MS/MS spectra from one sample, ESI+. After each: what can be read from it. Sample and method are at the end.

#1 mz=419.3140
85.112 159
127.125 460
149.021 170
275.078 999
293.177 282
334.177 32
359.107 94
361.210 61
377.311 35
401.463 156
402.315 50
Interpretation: Ion formula probably C26H43O4+. A better scan would help confirm this. Some main peaks are unassigned, so the spectrum may be mixed. Retention 80.8 min.

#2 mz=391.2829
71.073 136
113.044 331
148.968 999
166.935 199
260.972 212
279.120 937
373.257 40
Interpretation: Ion formula probably C24H39O4+. A better scan would help confirm this. Some main peaks are unassigned, so the spectrum may be mixed. Retention 80.8 min.

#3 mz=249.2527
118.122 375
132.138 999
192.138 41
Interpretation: Fragments with one fitting formula: 132.138 C7H18NO+, 118.122 C6H16NO+. Retention 79.6 min.

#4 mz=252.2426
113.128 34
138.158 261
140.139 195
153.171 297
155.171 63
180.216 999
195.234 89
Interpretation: The ion is C15H30N3+. A better scan would help confirm this. Some main peaks are unassigned, so the spectrum may be mixed. Retention 79.0 min.

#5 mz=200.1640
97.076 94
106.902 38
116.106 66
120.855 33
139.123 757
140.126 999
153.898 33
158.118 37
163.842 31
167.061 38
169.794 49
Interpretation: Ion formula probably C11H22NO2+. A better scan would help confirm this. Retention 80.8 min.

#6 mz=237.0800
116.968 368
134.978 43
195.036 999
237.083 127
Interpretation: Reads as calcium adduct ion (CaC8H21O3S+). Retention 80.6 min.

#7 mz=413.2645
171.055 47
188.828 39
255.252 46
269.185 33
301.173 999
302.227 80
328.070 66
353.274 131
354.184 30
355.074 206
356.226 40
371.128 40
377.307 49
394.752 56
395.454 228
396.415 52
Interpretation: Ion formula probably C24H38NaO4+. Retention 79.6 min.

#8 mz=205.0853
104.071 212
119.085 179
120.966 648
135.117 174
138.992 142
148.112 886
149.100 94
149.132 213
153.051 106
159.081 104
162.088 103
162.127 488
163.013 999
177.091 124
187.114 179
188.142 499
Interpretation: Losses from the precursor: CO to 177.091, CH2O2 to 159.081, C3H2O3 to 119.085. Fragments with one fitting formula: 119.085 C9H11+. Retention 80.9 min.

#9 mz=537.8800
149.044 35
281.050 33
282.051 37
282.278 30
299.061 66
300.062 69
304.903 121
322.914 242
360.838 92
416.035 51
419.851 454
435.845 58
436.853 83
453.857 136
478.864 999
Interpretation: Reads as inorganic or metal-containing ion. Retention 80.1 min.

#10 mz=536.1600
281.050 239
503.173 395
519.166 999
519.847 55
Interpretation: Reads as siloxane background ion. A better scan would help confirm this. Retention 79.4 min.

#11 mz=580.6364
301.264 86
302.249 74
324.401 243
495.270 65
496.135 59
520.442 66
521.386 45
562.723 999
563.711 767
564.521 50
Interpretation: Reads as inorganic or metal-containing ion. A better scan would help confirm this. Retention 79.9 min.

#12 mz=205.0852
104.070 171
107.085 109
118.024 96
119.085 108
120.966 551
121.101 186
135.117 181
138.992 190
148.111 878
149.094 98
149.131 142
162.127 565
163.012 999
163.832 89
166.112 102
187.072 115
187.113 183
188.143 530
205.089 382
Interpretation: Ion formula probably C12H13O3+. The call may need more than this one scan. Retention 79.8 min.

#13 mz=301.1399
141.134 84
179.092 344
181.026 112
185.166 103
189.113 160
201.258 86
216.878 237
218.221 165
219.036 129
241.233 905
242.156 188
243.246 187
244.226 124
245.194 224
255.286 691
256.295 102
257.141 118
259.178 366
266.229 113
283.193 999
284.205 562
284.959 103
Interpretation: Ion formula probably C16H22NaO4+. Retention 79.1 min.

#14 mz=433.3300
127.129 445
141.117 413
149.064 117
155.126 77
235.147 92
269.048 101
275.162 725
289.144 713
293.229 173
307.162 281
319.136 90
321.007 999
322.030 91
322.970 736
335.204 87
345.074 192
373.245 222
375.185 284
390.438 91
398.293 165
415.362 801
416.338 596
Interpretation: Ion formula probably C27H45O4+. Some main peaks are unassigned, so the spectrum may be mixed. Retention 80.9 min.

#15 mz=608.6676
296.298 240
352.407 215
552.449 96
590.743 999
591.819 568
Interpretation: Ion formula probably C41H86NO+. Retention 81.3 min.

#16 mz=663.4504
439.202 114 C26H32O4P+
495.264 999 C30H40O4P+
551.327 777 C34H48O4P+
607.389 221 C38H56O4P+
Interpretation: [M+H]+ of C42H63O4P, probably Tris(2,4-di-tert-butylphenyl)phosphate, CC(C)(C)c1ccc(OP(=O)(Oc2ccc(C(C)(C)C)cc2C(C)(C)C)Oc2ccc(C(C)(C)C)cc2C(C)(C)C)c(C(C)(C)C)c1. Class: Organic phosphoric acids and derivatives. Retention 80.3 min.
Structure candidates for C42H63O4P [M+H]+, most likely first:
Tris(2,4-di-tert-butylphenyl)phosphate, CC(C)(C)c1ccc(OP(=O)(Oc2ccc(C(C)(C)C)cc2C(C)(C)C)Oc2ccc(C(C)(C)C)cc2C(C)(C)C)c(C(C)(C)C)c1: 0.80
tris(3,5-ditert-butylphenyl) phosphate, CC(C)(C)c1cc(OP(=O)(Oc2cc(C(C)(C)C)cc(C(C)(C)C)c2)Oc2cc(C(C)(C)C)cc(C(C)(C)C)c2)cc(C(C)(C)C)c1: 0.04
other: 0.16

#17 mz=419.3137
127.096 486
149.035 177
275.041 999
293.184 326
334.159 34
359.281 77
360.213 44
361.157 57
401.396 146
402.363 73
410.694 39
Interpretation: Ion formula probably C26H43O4+. A better scan would help confirm this. Some main peaks are unassigned, so the spectrum may be mixed. Retention 79.7 min.

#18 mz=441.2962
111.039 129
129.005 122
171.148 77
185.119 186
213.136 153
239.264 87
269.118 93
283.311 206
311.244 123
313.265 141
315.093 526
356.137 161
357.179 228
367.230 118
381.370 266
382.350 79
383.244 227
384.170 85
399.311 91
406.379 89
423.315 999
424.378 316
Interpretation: Ion formula probably C26H42NaO4+. Another ion of the same compound would help confirm this. Retention 81.5 min.

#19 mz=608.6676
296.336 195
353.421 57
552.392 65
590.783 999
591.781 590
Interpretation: Reads as inorganic or metal-containing ion. A better scan would help confirm this. Retention 79.2 min.

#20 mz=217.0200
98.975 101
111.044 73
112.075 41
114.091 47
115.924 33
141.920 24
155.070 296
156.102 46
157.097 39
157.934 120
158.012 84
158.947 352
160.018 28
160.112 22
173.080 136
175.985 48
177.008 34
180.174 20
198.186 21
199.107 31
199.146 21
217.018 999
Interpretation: Unknown. Retention 78.9 min.

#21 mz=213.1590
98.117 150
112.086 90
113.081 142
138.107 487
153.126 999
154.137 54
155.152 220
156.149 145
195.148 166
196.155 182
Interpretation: Ion formula probably C11H21N2O2+. Some main peaks are unassigned, so the spectrum may be mixed. Retention 79.1 min.

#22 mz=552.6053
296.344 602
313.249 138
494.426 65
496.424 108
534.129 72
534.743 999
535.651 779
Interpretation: Ion formula probably C37H78NO+. Retention 79.9 min.

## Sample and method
Organism: Homo sapiens
MS platform: LTQ Orbitrap Velos
Study design: Primary human airway epithelial cells were infected with icMERS-CoV or mock-infected and collected over a time course (0 to 48 h) for lipidomics. The design allows comparison of infected versus mock cells at matched time points.
Time: 12 h
Treatment: mock infection
Extract: MPLEx chloroform/methanol, organic phase
Method: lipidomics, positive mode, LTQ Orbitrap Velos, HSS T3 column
Material: primary human airway epithelial cells
Title: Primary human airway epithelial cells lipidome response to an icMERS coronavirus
